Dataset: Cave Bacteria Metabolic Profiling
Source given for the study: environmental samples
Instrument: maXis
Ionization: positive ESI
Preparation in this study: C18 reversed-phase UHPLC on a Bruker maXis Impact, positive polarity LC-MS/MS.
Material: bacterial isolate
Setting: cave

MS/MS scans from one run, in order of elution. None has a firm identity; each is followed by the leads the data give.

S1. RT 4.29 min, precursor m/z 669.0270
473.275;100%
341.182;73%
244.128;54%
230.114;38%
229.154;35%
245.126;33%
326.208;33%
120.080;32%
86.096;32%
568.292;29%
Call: By mass alone: 86.096 C5H12N+. Possible markers: 86.096 (leucine or isoleucine immonium). No formula scored well. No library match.

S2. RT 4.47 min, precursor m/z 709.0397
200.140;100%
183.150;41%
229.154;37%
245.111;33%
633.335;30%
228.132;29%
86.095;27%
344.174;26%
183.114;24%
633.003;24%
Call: By mass alone: 86.095 C5H12N+. Possible markers: 86.095 (leucine or isoleucine immonium). No formula scored well. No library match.

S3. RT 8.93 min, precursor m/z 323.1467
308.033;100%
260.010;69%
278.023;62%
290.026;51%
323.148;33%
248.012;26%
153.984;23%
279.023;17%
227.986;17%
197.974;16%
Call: No formula scored well. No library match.

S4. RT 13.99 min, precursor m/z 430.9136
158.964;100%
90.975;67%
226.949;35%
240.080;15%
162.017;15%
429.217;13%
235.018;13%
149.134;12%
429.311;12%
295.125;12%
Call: By mass alone: 149.134 C11H17+. No formula scored well. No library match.
